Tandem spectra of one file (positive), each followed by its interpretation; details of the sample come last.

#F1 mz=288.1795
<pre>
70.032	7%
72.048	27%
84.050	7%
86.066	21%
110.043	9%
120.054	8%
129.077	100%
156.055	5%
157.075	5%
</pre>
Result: Reads as magnesium adduct ion (MgC13H28O5+). Confidence 0.64. tR 147 s.

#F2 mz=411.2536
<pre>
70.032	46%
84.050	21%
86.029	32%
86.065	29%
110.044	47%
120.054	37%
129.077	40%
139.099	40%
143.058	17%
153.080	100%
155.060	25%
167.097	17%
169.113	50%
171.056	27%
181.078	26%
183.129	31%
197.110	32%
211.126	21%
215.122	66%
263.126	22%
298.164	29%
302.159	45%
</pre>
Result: No confident match or formula. tR 166 s.

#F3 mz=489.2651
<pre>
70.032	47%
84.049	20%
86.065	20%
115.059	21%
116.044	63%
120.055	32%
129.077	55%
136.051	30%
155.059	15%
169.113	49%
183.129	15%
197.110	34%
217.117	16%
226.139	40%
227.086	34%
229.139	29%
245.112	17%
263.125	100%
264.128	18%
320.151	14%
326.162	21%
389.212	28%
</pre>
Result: Fragments with one fitting formula: 120.055 C6H6N3+. tR 179 s.

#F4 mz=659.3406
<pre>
70.032	11%
120.055	17%
141.079	20%
169.076	38% = C11H9N2+
183.130	5%
199.089	23%
217.117	9%
227.087	44% = C6H15N2O7+
228.090	6%
229.102	16% = C6H17N2O7+
229.138	8%
244.115	5% = C6H18N3O7+
245.111	10%
247.114	9%
298.143	7% = C18H20NO3+
316.156	10% = C19H18N5+
326.162	5% = C17H20N5O2+
344.172	100% = C17H22N5O3+
345.176	19%
491.247	15% = C19H35N6O9+ loss of C13H12
492.251	5%
659.341	30% = precursor
</pre>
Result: Tentative composition C32H47N6O9+. This spectrum alone may not be enough to confirm it. Confidence 0.73. tR 183 s.
Candidates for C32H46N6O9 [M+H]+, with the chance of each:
CC(N)C(=O)N1CCCC1C(=O)NC(Cc1ccccc1)C(=O)N1CCCC1C(=O)NC(CCC(=O)O)C(=O)NC(C(=O)O)C(C)C (in silico) (15%)
other (85%)

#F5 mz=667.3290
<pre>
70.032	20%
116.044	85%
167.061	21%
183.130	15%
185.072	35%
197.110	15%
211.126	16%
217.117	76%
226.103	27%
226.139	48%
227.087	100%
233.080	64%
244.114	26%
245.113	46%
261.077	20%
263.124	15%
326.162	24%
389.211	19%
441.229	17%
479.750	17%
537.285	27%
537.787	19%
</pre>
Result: Fragments with one fitting formula: 167.061 C11H7N2+. tR 187 s.

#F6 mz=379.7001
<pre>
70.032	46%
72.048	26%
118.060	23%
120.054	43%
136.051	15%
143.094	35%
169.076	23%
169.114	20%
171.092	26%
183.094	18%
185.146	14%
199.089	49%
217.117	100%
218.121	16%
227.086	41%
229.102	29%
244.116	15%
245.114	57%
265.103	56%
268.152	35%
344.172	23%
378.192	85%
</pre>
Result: Fragments with one fitting formula: 171.092 C11H11N2+, 169.076 C11H9N2+. tR 190 s.

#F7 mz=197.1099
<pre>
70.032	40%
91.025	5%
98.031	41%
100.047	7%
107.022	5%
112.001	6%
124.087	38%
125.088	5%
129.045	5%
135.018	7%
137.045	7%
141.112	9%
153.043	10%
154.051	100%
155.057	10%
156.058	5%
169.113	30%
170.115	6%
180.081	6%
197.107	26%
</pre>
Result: Not annotated. tR 240 s.

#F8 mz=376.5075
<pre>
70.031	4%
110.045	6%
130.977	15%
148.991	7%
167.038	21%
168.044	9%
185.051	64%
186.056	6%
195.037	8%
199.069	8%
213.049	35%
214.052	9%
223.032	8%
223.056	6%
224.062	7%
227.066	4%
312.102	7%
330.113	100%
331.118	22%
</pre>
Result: Reads as inorganic or metal-containing ion. This scan alone may not settle the call. Confidence 0.78. tR 244 s.

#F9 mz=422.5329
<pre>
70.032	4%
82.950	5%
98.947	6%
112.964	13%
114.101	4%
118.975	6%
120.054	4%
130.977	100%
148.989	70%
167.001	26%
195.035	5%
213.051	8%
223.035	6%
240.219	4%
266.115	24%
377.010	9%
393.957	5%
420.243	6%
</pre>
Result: Reads as inorganic or metal-containing ion. Confidence 0.80. tR 248 s.

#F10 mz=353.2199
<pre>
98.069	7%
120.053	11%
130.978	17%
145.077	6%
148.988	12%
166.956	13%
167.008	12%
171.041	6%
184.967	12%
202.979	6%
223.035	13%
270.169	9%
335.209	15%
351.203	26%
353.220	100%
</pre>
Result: Losses from the precursor: H2O to 335.209. Fragments with one fitting formula: 171.041 C6H7N2O4+. tR 248 s.

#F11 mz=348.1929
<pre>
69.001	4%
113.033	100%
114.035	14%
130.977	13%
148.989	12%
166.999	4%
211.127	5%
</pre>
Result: Tentative composition C18H26N3O4+. Another ion of the same compound would help confirm this. Some main peaks are unassigned, so the spectrum may be mixed. tR 253 s.

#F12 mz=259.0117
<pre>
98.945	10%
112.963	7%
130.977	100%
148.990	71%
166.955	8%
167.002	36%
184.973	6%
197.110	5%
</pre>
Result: Reads as inorganic or metal-containing ion. This scan alone may not settle the call. Confidence 0.65. tR 260 s.

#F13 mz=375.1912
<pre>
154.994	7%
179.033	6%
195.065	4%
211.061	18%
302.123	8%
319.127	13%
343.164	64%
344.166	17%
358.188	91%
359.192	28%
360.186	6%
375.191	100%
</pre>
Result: Losses from the precursor: CH4O to 343.164, C4H8 to 319.127. tR 276 s.

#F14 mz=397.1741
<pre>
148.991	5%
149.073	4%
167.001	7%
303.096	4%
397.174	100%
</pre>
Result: Tentative composition C20H26N2NaO5+. This scan alone may not settle the call. tR 277 s.

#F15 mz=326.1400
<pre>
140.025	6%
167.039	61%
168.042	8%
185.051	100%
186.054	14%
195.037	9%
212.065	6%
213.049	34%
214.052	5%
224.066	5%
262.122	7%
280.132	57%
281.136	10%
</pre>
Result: Tentative composition C19H20NO4+. Some main peaks are unassigned, so the spectrum may be mixed. tR 279 s.

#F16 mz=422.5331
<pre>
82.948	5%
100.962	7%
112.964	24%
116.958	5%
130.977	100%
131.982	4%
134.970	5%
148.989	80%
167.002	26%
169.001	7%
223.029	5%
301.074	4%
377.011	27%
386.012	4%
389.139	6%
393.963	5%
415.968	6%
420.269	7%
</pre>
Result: Reads as inorganic or metal-containing ion. Confidence 0.80. tR 285 s.

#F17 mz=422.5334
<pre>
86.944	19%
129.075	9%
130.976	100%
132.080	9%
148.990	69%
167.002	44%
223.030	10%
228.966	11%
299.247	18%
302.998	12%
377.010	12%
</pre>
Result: Reads as inorganic or metal-containing ion. Confidence 0.80. tR 324 s.

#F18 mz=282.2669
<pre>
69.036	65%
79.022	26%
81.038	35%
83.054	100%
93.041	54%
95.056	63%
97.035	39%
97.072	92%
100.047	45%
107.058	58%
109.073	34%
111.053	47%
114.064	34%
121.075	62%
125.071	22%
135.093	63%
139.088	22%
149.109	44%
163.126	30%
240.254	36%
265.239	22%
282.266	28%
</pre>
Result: No confident match or formula. tR 361 s.

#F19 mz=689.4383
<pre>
194.984	100%
483.234	10% = C19H41NaO10P+
495.437	18% = C29H60NaO4+ loss of C5H7O6P
496.442	9%
689.437	14% = precursor
</pre>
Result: Tentative composition C34H67NaO10P+. Confidence 0.64. tR 365 s.

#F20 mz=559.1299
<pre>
171.040	2%
225.023	3%
283.251	3%
285.001	2%
301.043	3%
355.069	2% = C14H13ClN6NaO2+
356.063	2%
357.068	2%
559.129	100% = precursor
</pre>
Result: Tentative composition C26H25ClN6NaO3S+. This scan alone may not settle the call. Confidence 0.69. tR 374 s.
Candidates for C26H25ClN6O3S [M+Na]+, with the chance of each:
N#CCCN(C1CCCC1)S(=O)(=O)c1ccc(Nc2ncc3c(n2)-c2ccc(Cl)cc2NC(=O)C3)cc1 (8%)
[C-]#[N+]CCN(C1CCCC1)S(=O)(=O)c1ccc(Nc2ncc3c(n2)-c2ccc(Cl)cc2NC(=O)C3)cc1 (3%)
other (89%)

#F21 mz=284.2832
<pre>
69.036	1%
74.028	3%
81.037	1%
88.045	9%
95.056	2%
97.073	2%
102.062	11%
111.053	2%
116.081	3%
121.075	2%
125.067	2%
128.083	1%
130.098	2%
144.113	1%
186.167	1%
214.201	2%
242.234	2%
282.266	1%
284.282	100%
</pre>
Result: No annotation. tR 383 s.

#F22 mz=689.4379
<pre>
176.973	5%
194.984	100%
309.267	7%
495.438	19% = C29H60NaO4+ loss of C5H7O6P
496.440	10%
521.451	10%
686.439	9%
687.450	4%
689.435	15% = precursor
</pre>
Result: Tentative composition C34H67NaO10P+. Confidence 0.64. tR 403 s.

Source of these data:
Sample origin: Bacillus sp.
Instrument: impact HD
Preparation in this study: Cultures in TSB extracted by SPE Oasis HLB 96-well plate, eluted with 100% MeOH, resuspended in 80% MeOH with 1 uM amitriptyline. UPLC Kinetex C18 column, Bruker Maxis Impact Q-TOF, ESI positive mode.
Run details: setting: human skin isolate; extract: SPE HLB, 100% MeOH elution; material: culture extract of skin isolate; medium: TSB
Title: Human Skin Microbiome Isolates
MassIVE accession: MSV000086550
